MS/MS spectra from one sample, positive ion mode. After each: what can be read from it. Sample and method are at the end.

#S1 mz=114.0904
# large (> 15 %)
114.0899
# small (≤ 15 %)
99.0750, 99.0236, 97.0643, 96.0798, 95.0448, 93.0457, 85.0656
Neutral losses: NH3 to 97.0643, H2O to 96.0798. Fragments with one fitting formula: 96.0798 C6H10N+. tR 1.0 min.

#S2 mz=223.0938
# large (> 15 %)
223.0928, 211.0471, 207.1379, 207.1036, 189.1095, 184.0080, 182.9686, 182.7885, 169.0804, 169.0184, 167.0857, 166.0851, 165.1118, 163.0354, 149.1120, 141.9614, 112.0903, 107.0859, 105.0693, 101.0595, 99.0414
The ion is C10H16NaO4+. This ion alone may not settle the call. tR 1.1 min.

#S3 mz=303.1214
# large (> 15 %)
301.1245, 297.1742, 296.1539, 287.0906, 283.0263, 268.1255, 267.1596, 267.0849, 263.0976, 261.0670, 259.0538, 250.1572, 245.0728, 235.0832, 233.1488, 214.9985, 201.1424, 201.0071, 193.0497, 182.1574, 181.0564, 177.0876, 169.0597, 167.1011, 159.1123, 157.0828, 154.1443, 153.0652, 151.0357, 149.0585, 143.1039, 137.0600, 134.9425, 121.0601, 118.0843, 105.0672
Tentative composition C15H20NaO5+. This scan alone may not settle the call. Much of the strong signal is not assigned to this ion. tR 1.2 min.

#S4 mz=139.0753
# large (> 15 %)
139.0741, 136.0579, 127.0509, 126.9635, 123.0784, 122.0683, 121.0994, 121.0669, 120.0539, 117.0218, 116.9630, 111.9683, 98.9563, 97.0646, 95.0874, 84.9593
Ion C8H11O2+, likely [M+H]+ of C8H10O2; structure open. tR 1.9 min.

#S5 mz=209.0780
# large (> 15 %)
209.0778 [C9H14NaO4+ precursor], 149.0593 [C9H9O2+ (H5NaO2 lost)], 105.0318
# small (≤ 15 %)
199.0786, 192.1009, 191.1048, 191.0680 [C9H12NaO3+ (H2O lost)], 190.1169, 180.0762, 176.1314, 175.1330, 175.1067, 173.1194, 169.1156, 167.9502, 164.1515, 164.1057, 162.0900, 154.9872, 154.0531, 153.0924, 149.1314, 147.1137, 147.0775 [C8H12NaO+ (CH2O3 lost)], 145.1002, 139.1100, 135.0789, 125.0602 [C7H9O2+ (C2H5NaO2 lost)], 121.0689, 105.0652, 99.0809 [C6H11O+], 99.0354, 97.9917, 95.0467 [C4H8NaO+], 93.0266, 83.0753
Tentative composition C9H14NaO4+. This scan alone may not settle the call. (p = 0.83). tR 2.1 min.

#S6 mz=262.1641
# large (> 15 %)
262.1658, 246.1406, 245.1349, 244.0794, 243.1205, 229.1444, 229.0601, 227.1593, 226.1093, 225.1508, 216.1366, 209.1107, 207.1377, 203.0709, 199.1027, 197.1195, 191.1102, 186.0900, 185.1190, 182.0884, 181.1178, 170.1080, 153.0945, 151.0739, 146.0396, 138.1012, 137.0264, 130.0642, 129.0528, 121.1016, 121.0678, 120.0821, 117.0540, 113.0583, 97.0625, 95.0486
Fragments with one fitting formula: 138.1012 C7H12N3+, 121.1016 C9H13+, 117.0540 C5H9O3+. tR 2.3 min.

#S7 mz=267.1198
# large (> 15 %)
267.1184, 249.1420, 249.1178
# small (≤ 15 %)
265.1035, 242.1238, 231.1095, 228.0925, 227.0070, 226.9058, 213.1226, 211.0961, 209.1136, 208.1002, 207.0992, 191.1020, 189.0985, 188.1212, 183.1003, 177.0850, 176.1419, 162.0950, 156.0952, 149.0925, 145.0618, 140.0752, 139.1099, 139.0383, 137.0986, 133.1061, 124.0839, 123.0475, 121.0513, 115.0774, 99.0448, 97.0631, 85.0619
Tentative composition C12H20NaO5+. This ion alone may not settle the call. tR 2.4 min.

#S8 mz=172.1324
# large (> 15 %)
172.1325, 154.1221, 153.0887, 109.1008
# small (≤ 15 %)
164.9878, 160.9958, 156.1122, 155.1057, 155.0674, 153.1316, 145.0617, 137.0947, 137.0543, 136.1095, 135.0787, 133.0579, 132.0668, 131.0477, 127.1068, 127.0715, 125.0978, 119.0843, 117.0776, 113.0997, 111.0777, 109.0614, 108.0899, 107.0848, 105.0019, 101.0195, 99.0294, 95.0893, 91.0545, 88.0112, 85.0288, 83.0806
Tentative composition C9H18NO2+. tR 2.6 min.

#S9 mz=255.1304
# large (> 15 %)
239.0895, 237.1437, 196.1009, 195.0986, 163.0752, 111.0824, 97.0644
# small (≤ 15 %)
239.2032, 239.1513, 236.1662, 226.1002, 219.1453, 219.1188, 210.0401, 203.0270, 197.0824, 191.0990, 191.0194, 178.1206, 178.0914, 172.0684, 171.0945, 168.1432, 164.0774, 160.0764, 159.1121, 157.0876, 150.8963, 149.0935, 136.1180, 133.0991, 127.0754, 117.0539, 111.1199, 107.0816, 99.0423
Fragments with one fitting formula: 127.0754 C7H11O2+, 117.0539 C5H9O3+. tR 2.6 min.

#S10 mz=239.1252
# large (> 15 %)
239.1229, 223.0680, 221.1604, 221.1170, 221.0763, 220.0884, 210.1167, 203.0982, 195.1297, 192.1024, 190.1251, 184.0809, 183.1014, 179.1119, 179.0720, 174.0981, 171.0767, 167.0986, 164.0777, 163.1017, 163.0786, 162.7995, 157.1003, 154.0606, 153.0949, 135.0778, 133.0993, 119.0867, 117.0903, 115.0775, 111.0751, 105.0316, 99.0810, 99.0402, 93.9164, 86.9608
Tentative composition C11H20NaO4+. The call may need more than this one scan. Much of the strong signal is not assigned to this ion. tR 3.1 min.

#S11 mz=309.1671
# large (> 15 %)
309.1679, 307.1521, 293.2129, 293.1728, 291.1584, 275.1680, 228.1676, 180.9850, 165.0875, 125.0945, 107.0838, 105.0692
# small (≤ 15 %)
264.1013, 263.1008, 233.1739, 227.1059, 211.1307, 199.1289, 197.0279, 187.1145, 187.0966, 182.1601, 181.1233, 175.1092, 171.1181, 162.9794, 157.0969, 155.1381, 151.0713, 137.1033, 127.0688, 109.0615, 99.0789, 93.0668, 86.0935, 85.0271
Fragments with one fitting formula: 105.0692 C8H9+. tR 3.2 min.

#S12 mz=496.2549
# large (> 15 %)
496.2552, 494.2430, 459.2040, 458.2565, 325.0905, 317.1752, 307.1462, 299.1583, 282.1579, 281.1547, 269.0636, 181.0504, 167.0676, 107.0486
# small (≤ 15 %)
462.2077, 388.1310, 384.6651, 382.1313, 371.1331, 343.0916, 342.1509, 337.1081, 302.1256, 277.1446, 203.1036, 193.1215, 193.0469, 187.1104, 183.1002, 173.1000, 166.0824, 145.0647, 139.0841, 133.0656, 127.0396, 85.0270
The ion is C25H38NO9+. This scan alone may not settle the call. tR 3.3 min.

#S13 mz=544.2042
# large (> 15 %)
343.1011 [C15H19O9+], 337.1057, 185.0806 [C9H13O4+], 181.0494 [C9H9O4+]
# small (≤ 15 %)
338.1082, 333.1640, 325.0927, 199.0592 [C9H11O5+], 182.0517, 153.0545 [C8H9O3+]
Tentatively COc1cc(C(=O)OCC2OC(Oc3cc(OC)c(OC)c(OC)c3)C(O)C(O)C2O)cc(OC)c1O or a related isomer (C24H30O13, [M+NH4]+). (p = 0.52). tR 3.3 min.
Chance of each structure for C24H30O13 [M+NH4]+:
COc1cc(C(=O)OCC2OC(Oc3cc(OC)c(OC)c(OC)c3)C(O)C(O)C2O)cc(OC)c1O: 20%
COc1cc(C(=O)OCC2OC(Oc3c(OC)cc(CO)cc3OC)C(O)C(O)C2O)cc(OC)c1O (in silico): 6%
not listed: 74%

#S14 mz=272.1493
# large (> 15 %)
255.1235, 150.0619, 149.0594 [C9H9O2+]
# small (≤ 15 %)
256.1256, 255.1512, 253.1760, 219.0249, 211.0960 [C11H15O4+ (C2H7NO lost)], 209.1496, 191.1404, 189.1299, 187.1409, 179.0027, 170.0821, 169.0877, 167.1190, 157.0853 [C8H13O3+], 141.0887, 129.9419, 129.0822, 105.0302, 95.0486 [C6H7O+]
Tentative composition C13H22NO5+. (p = 0.54). tR 3.5 min.

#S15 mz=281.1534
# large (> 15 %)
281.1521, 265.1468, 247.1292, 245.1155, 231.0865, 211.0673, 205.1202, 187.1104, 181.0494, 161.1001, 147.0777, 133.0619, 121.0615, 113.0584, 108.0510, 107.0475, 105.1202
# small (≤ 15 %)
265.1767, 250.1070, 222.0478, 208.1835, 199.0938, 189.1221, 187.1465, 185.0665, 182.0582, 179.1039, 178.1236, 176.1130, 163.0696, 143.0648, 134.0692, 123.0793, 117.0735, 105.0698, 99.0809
Tentative composition C19H21O2+. Much of the strong signal is not assigned to this ion. tR 3.5 min.

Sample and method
Organism or sample type: Homo sapiens
Mass spectrometer: maXis
Study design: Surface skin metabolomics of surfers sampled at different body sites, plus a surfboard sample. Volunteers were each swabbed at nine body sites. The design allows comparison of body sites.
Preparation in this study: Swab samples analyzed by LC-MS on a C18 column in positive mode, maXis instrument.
Material: skin swab, hand
Method: C18 column, positive mode, maXis
Dataset: Surferbiome London
